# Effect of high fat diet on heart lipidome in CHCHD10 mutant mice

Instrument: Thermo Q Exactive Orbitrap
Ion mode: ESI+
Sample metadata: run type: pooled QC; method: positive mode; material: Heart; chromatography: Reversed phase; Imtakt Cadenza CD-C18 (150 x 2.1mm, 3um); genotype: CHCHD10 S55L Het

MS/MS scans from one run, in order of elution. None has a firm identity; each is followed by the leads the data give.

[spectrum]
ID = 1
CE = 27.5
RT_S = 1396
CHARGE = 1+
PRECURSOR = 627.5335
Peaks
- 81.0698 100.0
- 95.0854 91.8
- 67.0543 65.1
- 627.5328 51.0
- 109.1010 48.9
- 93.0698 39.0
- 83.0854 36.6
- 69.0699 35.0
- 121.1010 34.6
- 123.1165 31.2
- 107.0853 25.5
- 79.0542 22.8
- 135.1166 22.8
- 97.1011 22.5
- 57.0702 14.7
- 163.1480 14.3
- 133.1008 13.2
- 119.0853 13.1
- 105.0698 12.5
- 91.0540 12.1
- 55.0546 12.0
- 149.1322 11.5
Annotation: Likely formula C41H72O5 ([M+H-H2O]+, ion C41H71O4+). Likely class: Glycerolipids. Confidence 0.87.
Peak assignments: 627.5328 C41H71O4+ precursor | 163.1480 C12H19+ | 149.1322 C11H17+ | 135.1166 C10H15+ | 133.1008 C10H13+ | 123.1165 C9H15+ | 121.1010 C9H13+ | 119.0853 C9H11+ | 109.1010 C8H13+ | 107.0853 C8H11+ | 105.0698 C8H9+ | 97.1011 C7H13+ | 95.0854 C7H11+ | 93.0698 C7H9+ | 91.0540 C7H7+ | 83.0854 C6H11+ | 81.0698 C6H9+ | 79.0542 C6H7+ | 69.0699 C5H9+ | 67.0543 C5H7+ | 57.0702 C4H9+ | 55.0546 C4H7+

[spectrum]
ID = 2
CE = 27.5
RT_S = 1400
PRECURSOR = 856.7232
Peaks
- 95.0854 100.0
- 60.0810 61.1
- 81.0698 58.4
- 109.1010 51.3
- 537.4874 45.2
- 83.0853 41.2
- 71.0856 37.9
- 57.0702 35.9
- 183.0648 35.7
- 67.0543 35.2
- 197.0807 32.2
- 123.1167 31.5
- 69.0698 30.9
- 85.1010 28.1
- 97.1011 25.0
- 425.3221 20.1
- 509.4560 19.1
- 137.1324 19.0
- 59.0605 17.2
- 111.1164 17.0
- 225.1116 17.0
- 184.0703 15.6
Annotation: Low-mass fragments fit 137.1324 C10H17+, 123.1167 C9H15+, 111.1164 C8H15+, 109.1010 C8H13+, 97.1011 C7H13+, 95.0854 C7H11+, 85.1010 C6H13+, 83.0853 C6H11+, 81.0698 C6H9+, 71.0856 C5H11+, 69.0698 C5H9+, 67.0543 C5H7+, 60.0810 C3H10N+, 59.0605 C2H7N2+, 57.0702 C4H9+. Formula: undetermined. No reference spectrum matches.

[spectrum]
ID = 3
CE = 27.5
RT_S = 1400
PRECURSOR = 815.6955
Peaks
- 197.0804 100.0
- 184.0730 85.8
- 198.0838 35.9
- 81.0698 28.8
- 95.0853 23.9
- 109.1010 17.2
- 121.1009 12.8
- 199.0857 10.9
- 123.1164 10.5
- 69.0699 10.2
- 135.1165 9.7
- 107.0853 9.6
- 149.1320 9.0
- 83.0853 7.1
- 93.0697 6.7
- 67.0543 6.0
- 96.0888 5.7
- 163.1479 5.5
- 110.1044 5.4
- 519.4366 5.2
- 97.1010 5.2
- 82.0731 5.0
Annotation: Low-mass fragments fit 163.1479 C12H19+, 149.1320 C11H17+, 135.1165 C10H15+, 123.1164 C9H15+, 121.1009 C9H13+, 109.1010 C8H13+, 107.0853 C8H11+, 97.1010 C7H13+, 95.0853 C7H11+, 93.0697 C7H9+, 83.0853 C6H11+, 81.0698 C6H9+, 69.0699 C5H9+, 67.0543 C5H7+. Formula: undetermined. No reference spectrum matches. The spectrum may be mixed.

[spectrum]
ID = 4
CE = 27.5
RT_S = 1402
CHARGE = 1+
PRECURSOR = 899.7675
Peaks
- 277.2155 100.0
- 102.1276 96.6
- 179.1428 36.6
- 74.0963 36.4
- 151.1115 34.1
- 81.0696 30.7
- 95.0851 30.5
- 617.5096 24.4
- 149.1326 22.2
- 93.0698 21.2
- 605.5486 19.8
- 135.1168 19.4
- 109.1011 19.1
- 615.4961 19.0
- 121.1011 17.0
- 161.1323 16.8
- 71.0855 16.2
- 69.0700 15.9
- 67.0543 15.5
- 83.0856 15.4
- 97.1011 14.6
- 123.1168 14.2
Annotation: Low-mass fragments fit 161.1323 C12H17+, 151.1115 C10H15O+, 149.1326 C11H17+, 135.1168 C10H15+, 123.1168 C9H15+, 121.1011 C9H13+, 109.1011 C8H13+, 102.1276 C6H16N+, 97.1011 C7H13+, 95.0851 C7H11+, 93.0698 C7H9+, 83.0856 C6H11+, 81.0696 C6H9+, 74.0963 C4H12N+, 71.0855 C5H11+, 69.0700 C5H9+, 67.0543 C5H7+. Formula: undetermined. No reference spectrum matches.

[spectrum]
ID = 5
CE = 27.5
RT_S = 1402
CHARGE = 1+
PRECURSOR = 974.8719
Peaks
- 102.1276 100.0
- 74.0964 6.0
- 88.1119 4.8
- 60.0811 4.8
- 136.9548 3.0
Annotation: Low-mass fragments fit 102.1276 C6H16N+, 74.0964 C4H12N+. Formula: undetermined. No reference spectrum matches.

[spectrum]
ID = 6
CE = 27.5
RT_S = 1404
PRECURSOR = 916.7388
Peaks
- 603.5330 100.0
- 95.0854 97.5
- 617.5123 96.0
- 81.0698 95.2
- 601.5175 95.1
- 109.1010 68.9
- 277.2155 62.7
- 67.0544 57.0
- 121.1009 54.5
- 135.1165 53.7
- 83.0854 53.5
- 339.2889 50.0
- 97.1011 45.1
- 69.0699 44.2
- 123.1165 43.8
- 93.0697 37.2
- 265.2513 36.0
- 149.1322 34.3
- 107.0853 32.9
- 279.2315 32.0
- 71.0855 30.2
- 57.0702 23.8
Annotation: Ion formula probably C59H98NO6+. The spectrum may be mixed.
Peak assignments: 617.5123 C39H69O5+ | 603.5330 C39H71O4+ | 601.5175 C39H69O4+ | 339.2889 C21H39O3+ | 279.2315 C18H31O2+ | 277.2155 C18H29O2+ | 265.2513 C18H33O+ | 149.1322 C11H17+ | 135.1165 C10H15+ | 123.1165 C9H15+ | 121.1009 C9H13+ | 109.1010 C8H13+ | 107.0853 C8H11+ | 97.1011 C7H13+ | 95.0854 C7H11+ | 93.0697 C7H9+ | 83.0854 C6H11+ | 81.0698 C6H9+ | 71.0855 C5H11+ | 69.0699 C5H9+ | 67.0544 C5H7+ | 57.0702 C4H9+

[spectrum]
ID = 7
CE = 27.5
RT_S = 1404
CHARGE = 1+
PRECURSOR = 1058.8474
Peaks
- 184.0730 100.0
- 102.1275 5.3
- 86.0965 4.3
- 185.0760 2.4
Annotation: Tentatively the lipid PC 56:6 (C64H116NO8P, [M+H]+). Confidence 0.55.
Peak assignments: 102.1275 C6H16N+ | 86.0965 C5H12N+

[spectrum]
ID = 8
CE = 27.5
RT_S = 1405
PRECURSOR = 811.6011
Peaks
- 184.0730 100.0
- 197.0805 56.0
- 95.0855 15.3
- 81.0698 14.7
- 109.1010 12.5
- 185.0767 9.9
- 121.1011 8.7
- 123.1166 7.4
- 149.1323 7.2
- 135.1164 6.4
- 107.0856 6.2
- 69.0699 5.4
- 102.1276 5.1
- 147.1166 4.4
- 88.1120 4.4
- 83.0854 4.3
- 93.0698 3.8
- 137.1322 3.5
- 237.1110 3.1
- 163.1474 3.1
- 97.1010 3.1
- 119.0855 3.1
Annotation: [M+H]+ of PC 38:4, C46H84NO8P. What was isolated is the M+1 isotope of that ion. Confidence 0.91.

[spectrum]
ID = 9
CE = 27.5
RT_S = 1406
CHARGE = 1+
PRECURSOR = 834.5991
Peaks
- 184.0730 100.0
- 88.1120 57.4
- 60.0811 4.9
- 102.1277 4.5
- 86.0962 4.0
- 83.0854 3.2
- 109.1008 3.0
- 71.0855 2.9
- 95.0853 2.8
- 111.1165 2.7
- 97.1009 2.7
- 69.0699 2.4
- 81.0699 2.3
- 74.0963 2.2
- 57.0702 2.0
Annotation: Likely formula C48H84NO8P ([M+H]+, ion C48H85NO8P+). Likely class: Glycerophospholipids. Confidence 0.87.
Peak assignments: 102.1277 C6H16N+ | 88.1120 C5H14N+ | 86.0962 C5H12N+ | 60.0811 C3H10N+

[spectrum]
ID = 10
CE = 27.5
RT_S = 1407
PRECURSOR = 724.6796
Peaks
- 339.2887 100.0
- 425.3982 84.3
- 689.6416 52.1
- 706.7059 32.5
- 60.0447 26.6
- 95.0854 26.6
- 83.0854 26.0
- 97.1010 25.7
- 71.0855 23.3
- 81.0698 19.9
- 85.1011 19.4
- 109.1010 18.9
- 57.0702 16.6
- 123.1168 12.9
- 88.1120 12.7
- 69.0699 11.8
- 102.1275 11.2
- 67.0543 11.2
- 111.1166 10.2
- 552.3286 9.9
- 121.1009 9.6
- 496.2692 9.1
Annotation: Ion formula probably C45H90NO5+. Confidence 0.84.
Peak assignments: 689.6416 C45H85O4+ (H2O + NH3 lost) | 425.3982 C27H53O3+ | 339.2887 C21H39O3+ | 123.1168 C9H15+ | 121.1009 C9H13+ | 111.1166 C8H15+ | 109.1010 C8H13+ | 97.1010 C7H13+ | 95.0854 C7H11+ | 85.1011 C6H13+ | 83.0854 C6H11+ | 81.0698 C6H9+ | 71.0855 C5H11+ | 69.0699 C5H9+ | 67.0543 C5H7+ | 57.0702 C4H9+

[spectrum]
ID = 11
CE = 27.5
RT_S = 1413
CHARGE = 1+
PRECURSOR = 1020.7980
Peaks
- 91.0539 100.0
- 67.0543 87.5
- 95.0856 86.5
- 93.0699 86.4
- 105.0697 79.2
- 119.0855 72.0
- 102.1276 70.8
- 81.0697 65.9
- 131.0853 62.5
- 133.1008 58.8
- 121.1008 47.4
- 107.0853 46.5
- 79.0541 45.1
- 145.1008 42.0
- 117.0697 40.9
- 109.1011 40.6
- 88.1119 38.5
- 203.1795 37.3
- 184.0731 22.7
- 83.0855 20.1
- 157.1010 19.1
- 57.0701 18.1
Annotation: Ion formula probably C67H106NO6+. Confidence 0.86.
Peak assignments: 203.1795 C15H23+ | 157.1010 C12H13+ | 145.1008 C11H13+ | 133.1008 C10H13+ | 131.0853 C10H11+ | 121.1008 C9H13+ | 119.0855 C9H11+ | 117.0697 C9H9+ | 109.1011 C8H13+ | 107.0853 C8H11+ | 105.0697 C8H9+ | 95.0856 C7H11+ | 93.0699 C7H9+ | 91.0539 C7H7+ | 83.0855 C6H11+ | 81.0697 C6H9+ | 79.0541 C6H7+ | 67.0543 C5H7+ | 57.0701 C4H9+

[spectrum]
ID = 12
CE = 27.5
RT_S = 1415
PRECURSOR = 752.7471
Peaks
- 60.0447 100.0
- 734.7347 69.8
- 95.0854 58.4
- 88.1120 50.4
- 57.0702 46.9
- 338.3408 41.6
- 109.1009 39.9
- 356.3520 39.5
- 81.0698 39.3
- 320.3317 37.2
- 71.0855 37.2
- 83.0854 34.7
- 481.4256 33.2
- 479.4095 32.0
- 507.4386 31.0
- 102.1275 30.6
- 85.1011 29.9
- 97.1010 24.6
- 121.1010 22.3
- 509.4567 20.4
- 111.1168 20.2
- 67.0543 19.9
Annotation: Ion formula probably C48H98NO4+. Confidence 0.58. The spectrum may be mixed.
Peak assignments: 734.7347 C48H96NO3+ (H2O lost) | 356.3520 C22H46NO2+ | 338.3408 C22H44NO+ | 320.3317 C22H42N+ | 121.1010 C9H13+ | 111.1168 C8H15+ | 109.1009 C8H13+ | 97.1010 C7H13+ | 95.0854 C7H11+ | 85.1011 C6H13+ | 83.0854 C6H11+ | 81.0698 C6H9+ | 71.0855 C5H11+ | 67.0543 C5H7+ | 57.0702 C4H9+

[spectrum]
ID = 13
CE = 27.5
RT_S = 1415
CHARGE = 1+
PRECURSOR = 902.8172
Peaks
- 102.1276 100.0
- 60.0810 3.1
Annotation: Ion formula probably C57H108NO6+. Confidence 0.52.
Peak assignments: 102.1276 C6H16N+

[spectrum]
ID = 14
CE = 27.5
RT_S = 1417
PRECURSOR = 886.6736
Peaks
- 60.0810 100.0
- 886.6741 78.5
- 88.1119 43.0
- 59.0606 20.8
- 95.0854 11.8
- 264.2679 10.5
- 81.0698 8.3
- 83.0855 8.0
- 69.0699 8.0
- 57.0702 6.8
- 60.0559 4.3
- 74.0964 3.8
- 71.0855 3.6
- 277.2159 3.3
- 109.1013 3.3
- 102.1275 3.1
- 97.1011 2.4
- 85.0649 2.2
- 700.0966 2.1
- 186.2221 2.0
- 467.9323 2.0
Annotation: Low-mass fragments fit 95.0854 C7H11+, 88.1119 C5H14N+, 83.0855 C6H11+, 81.0698 C6H9+, 69.0699 C5H9+, 60.0810 C3H10N+, 59.0606 C2H7N2+, 57.0702 C4H9+. Formula: undetermined. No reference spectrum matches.

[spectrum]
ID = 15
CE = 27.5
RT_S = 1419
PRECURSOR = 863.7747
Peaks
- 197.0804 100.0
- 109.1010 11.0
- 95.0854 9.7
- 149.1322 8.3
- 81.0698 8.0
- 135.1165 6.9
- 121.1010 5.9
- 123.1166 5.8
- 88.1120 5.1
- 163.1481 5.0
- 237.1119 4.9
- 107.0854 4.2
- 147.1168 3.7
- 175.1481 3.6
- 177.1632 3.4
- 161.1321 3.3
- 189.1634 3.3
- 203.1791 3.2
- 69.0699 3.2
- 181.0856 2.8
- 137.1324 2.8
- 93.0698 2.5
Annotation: Low-mass fragments fit 163.1481 C12H19+, 149.1322 C11H17+, 135.1165 C10H15+, 123.1166 C9H15+, 121.1010 C9H13+, 109.1010 C8H13+, 95.0854 C7H11+, 88.1120 C5H14N+, 81.0698 C6H9+. Formula: undetermined. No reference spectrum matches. The spectrum may be mixed.

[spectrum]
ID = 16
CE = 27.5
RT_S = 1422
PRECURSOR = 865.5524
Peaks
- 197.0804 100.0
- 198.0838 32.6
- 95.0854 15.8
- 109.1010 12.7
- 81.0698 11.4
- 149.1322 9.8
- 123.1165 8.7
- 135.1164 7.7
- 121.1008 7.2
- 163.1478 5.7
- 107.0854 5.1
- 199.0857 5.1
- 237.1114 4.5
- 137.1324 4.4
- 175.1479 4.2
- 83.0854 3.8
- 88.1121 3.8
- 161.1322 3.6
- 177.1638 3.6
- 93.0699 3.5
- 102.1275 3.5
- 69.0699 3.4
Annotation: Low-mass fragments fit 163.1478 C12H19+, 149.1322 C11H17+, 135.1164 C10H15+, 123.1165 C9H15+, 121.1008 C9H13+, 109.1010 C8H13+, 107.0854 C8H11+, 95.0854 C7H11+, 81.0698 C6H9+. Formula: undetermined. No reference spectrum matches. The spectrum may be mixed.

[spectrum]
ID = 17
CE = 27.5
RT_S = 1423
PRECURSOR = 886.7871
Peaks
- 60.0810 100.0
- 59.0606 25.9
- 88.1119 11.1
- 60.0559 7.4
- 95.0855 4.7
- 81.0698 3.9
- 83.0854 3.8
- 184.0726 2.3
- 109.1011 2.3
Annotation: Low-mass fragments fit 88.1119 C5H14N+, 60.0810 C3H10N+, 59.0606 C2H7N2+. Formula: undetermined. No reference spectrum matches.

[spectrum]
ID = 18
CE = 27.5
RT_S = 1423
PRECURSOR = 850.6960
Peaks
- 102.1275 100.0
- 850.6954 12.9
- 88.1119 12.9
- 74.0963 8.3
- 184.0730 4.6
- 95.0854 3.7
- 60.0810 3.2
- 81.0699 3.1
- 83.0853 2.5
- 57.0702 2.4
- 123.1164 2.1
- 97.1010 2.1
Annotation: Ion formula C53H94NaO6+; adduct and structure open. What was isolated is the M+1 isotope of that ion. The spectrum may be mixed.

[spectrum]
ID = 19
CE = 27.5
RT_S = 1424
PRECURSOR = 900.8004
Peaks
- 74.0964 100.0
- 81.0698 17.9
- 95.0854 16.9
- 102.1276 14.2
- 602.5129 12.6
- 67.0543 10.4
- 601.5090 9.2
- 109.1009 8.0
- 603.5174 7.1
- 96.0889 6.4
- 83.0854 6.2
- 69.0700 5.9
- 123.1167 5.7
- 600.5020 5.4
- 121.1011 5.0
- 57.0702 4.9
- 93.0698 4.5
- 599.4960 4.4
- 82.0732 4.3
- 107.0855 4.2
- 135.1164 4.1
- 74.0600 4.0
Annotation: Ion formula probably C57H106NO6+. Confidence 0.60.
Peak assignments: 602.5129 C38H68NO4+ | 135.1164 C10H15+ | 123.1167 C9H15+ | 121.1011 C9H13+ | 109.1009 C8H13+ | 107.0855 C8H11+ | 95.0854 C7H11+ | 93.0698 C7H9+ | 83.0854 C6H11+ | 81.0698 C6H9+ | 69.0700 C5H9+ | 67.0543 C5H7+ | 57.0702 C4H9+

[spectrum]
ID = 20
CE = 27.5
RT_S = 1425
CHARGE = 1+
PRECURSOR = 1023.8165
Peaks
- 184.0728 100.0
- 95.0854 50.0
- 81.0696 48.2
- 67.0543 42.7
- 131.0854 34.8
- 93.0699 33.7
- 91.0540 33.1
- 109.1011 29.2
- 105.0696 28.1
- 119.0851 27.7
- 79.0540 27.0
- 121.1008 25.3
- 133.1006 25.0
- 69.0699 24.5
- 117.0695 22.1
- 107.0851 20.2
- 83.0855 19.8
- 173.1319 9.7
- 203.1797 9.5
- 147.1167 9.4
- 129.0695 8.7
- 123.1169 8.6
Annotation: Low-mass fragments fit 173.1319 C13H17+, 147.1167 C11H15+, 133.1006 C10H13+, 131.0854 C10H11+, 129.0695 C10H9+, 123.1169 C9H15+, 121.1008 C9H13+, 119.0851 C9H11+, 117.0695 C9H9+, 109.1011 C8H13+, 107.0851 C8H11+, 105.0696 C8H9+, 95.0854 C7H11+, 93.0699 C7H9+, 91.0540 C7H7+, 83.0855 C6H11+, 81.0696 C6H9+, 79.0540 C6H7+, 69.0699 C5H9+, 67.0543 C5H7+. Often a marker: 91.0540 (benzyl or tropylium); isomers are possible. Formula: undetermined. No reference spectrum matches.

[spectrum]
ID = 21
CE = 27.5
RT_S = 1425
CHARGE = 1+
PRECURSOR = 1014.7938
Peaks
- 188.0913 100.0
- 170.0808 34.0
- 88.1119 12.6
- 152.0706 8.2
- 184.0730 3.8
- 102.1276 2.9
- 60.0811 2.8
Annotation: Low-mass fragments fit 170.0808 C8H12NO3+, 152.0706 C8H10NO2+, 88.1119 C5H14N+. Formula: undetermined. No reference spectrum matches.

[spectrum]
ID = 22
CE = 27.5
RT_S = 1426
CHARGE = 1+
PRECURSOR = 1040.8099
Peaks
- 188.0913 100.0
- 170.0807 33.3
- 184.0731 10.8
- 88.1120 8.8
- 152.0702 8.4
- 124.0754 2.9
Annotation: Low-mass fragments fit 170.0807 C8H12NO3+, 152.0702 C8H10NO2+, 88.1120 C5H14N+. Formula: undetermined. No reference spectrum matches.
